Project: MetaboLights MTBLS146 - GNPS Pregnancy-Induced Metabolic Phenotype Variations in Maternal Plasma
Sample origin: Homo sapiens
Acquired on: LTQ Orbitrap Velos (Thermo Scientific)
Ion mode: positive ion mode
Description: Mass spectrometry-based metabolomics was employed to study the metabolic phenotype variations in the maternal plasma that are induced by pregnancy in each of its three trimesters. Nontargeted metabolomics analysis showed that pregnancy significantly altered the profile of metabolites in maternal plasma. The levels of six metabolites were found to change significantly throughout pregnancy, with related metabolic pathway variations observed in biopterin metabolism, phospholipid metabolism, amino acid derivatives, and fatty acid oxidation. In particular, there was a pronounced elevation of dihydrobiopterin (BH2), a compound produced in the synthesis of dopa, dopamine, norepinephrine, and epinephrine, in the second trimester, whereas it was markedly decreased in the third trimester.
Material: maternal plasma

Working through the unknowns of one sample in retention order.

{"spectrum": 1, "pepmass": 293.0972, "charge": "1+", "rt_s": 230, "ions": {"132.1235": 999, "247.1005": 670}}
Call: Tentative composition C10H17N2O8+. This ion alone may not settle the call. Much of the strong signal is not assigned to this ion.

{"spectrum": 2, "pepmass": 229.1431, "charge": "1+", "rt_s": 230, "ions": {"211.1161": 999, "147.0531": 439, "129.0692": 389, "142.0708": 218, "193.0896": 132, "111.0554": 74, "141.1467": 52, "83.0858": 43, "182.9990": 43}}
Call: Ion formula C12H21O4+; adduct and structure open. A better scan would help confirm this. Much of the strong signal is not assigned to this ion.

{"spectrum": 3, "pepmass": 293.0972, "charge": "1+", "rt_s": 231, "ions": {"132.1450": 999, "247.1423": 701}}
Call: Tentative composition C10H17N2O8+. This ion alone may not settle the call. Much of the strong signal is not assigned to this ion.

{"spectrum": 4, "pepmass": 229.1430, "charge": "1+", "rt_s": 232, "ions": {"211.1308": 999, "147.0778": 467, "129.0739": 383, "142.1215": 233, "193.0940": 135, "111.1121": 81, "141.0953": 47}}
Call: Tentative composition C12H21O4+. A better scan would help confirm this. Much of the strong signal is not assigned to this ion.

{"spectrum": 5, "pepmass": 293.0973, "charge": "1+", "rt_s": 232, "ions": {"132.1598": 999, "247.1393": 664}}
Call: Tentative composition C10H17N2O8+. This ion alone may not settle the call. Much of the strong signal is not assigned to this ion.

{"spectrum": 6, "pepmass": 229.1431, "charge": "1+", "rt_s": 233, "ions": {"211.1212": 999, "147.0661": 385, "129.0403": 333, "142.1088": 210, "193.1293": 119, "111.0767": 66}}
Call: Ion formula C12H21O4+; adduct and structure open. A better scan would help confirm this. Much of the strong signal is not assigned to this ion.

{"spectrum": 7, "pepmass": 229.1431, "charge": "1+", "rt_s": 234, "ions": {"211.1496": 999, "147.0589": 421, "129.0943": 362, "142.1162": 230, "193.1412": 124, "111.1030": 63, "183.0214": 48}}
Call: Tentative composition C12H21O4+. A better scan would help confirm this. Much of the strong signal is not assigned to this ion.

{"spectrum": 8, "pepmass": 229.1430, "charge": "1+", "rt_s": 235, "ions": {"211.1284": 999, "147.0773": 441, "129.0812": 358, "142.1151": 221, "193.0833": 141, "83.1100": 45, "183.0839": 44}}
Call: Tentative composition C12H21O4+. A better scan would help confirm this. Much of the strong signal is not assigned to this ion.

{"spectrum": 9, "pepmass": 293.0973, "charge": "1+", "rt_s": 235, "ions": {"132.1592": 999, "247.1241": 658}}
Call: Tentative composition C10H17N2O8+. This ion alone may not settle the call. Much of the strong signal is not assigned to this ion.

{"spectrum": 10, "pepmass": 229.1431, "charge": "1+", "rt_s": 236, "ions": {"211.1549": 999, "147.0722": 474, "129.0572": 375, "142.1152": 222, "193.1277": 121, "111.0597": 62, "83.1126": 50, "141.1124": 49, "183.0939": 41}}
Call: Tentative composition C12H21O4+. A better scan would help confirm this. Much of the strong signal is not assigned to this ion.

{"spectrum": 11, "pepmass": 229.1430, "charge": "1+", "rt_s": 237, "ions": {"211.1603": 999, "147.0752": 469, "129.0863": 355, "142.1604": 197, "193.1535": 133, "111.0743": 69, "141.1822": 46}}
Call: Tentative composition C12H21O4+. A better scan would help confirm this. Much of the strong signal is not assigned to this ion.

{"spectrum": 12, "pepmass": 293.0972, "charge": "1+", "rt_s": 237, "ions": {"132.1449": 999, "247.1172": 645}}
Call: Tentative composition C10H17N2O8+. This ion alone may not settle the call. Much of the strong signal is not assigned to this ion.

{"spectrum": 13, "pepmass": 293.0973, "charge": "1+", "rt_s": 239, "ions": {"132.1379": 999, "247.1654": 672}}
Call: Tentative composition C10H17N2O8+. This ion alone may not settle the call. Much of the strong signal is not assigned to this ion.

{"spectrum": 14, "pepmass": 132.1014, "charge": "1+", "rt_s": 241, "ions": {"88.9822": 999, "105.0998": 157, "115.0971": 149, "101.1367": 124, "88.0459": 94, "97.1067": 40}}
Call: Tentative composition C6H14NO2+. A better scan would help confirm this. Much of the strong signal is not assigned to this ion.

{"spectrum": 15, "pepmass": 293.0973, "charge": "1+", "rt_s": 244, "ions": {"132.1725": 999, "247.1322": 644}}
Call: Tentative composition C10H17N2O8+. This ion alone may not settle the call. Much of the strong signal is not assigned to this ion.

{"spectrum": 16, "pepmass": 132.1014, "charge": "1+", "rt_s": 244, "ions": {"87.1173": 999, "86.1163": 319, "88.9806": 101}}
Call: Tentative composition C6H14NO2+. A better scan would help confirm this. Much of the strong signal is not assigned to this ion.

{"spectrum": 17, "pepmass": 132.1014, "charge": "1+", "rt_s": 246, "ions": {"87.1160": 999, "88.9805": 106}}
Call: Tentative composition C6H14NO2+. A better scan would help confirm this. Much of the strong signal is not assigned to this ion.

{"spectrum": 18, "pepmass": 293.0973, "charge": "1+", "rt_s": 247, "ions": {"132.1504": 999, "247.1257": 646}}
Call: Tentative composition C10H17N2O8+. This ion alone may not settle the call. Much of the strong signal is not assigned to this ion.

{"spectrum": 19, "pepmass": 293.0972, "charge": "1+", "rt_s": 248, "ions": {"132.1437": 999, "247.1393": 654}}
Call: Tentative composition C10H17N2O8+. This ion alone may not settle the call. Much of the strong signal is not assigned to this ion.
